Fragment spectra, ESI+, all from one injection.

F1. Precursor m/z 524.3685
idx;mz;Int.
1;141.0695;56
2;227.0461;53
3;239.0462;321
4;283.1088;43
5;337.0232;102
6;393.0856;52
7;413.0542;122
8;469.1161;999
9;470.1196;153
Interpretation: The ion is C26H55NO7P+. Some main peaks are unassigned, so the spectrum may be mixed. RT 19.8 min.

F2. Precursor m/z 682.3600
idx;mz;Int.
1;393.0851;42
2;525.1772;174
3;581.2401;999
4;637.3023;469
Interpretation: Mass differences fit C2H7N to 637.3023. Candidate ion formulas, none certain: C31H56NO15+ (score 0.59, explains 91%). Assuming C31H56NO15+: fragments: 637.3023 C29H49O15+, 581.2401 C25H41O15+, 525.1772 C21H33O15+, 393.0851 C11H21O15+. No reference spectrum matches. RT 19.1 min.

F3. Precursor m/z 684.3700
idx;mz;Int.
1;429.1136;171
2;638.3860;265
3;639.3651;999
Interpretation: Likely siloxane background ion. This scan alone may not settle the call. (p = 0.93). RT 19.5 min.

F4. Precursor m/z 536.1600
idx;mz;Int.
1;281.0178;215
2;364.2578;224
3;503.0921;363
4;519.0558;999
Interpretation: Likely siloxane background ion. This scan alone may not settle the call. (p = 0.93). RT 19.0 min.

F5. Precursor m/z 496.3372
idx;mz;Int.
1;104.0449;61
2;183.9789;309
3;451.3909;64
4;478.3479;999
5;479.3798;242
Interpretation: Ion formula probably C24H51NO7P+. Some main peaks are unassigned, so the spectrum may be mixed. RT 20.2 min.

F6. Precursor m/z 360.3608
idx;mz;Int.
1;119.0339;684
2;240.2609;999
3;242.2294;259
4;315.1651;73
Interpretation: Ion formula probably C25H46N+. Some main peaks are unassigned, so the spectrum may be mixed. RT 19.3 min.

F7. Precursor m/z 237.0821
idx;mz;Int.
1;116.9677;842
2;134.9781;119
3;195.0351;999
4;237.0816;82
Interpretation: Probably not a sample metabolite as such: calcium adduct ion, CaC8H21O3S+. (p = 0.93). RT 19.2 min.

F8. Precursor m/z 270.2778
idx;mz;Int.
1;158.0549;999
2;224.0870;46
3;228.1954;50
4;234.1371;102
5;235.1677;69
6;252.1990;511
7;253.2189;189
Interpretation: Ion formula probably C17H36NO+. Some main peaks are unassigned, so the spectrum may be mixed. RT 20.1 min.

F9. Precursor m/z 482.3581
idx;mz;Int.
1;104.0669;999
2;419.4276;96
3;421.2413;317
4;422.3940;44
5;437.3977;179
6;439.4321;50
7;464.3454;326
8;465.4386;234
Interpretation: The ion is C24H53NO6P+. This scan alone may not settle the call. RT 19.4 min.

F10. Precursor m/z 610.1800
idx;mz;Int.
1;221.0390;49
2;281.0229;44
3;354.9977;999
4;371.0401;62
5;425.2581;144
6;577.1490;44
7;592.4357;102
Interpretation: Likely siloxane background ion. This scan alone may not settle the call. (p = 0.93). RT 19.5 min.

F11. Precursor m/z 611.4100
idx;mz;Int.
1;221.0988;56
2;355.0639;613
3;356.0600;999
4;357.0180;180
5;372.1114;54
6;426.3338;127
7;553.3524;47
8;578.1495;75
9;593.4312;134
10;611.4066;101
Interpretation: Likely siloxane background ion. This scan alone may not settle the call. (p = 0.93). RT 19.3 min.

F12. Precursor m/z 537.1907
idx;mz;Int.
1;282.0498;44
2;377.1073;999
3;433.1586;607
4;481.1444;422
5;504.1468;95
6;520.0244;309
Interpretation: Likely siloxane background ion. This scan alone may not settle the call. (p = 0.87). RT 19.0 min.

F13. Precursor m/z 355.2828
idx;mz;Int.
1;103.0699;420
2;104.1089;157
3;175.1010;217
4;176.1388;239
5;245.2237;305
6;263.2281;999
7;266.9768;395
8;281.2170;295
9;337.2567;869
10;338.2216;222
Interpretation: Ion formula probably C21H39O4+. Another ion of the same compound would help confirm this. Some main peaks are unassigned, so the spectrum may be mixed. RT 19.1 min.

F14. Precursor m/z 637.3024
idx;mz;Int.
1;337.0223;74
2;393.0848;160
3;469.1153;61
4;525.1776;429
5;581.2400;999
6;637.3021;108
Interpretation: Mass differences fit C4H8 to 581.2400. Candidate ion formulas, none certain: C29H49O15+ (score 0.80, explains 92%). The first would be C29H48O15 as [M+H]+. Assuming C29H49O15+: fragment formulas: 581.2400 C25H41O15+, 525.1776 C21H33O15+, 469.1153 C17H25O15+, 393.0848 C11H21O15+, 337.0223 C7H13O15+. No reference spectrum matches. RT 19.1 min.

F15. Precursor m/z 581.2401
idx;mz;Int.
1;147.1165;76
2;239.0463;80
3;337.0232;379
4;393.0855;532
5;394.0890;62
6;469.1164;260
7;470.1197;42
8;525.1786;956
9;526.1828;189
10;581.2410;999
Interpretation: Mass differences fit C4H8 to 525.1786. Fragments with one fitting formula: 147.1165 C11H15+. No formula scored well. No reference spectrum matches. RT 19.6 min.

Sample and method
Source: Mus musculus
MS platform: LTQ Orbitrap Velos
Run details: material: lung; method: lipidomics LC-MS/MS positive mode, LTQ Orbitrap Velos; time: 4 days
Study: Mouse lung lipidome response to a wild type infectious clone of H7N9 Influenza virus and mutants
Tags: omics, lipidomics, H7N9
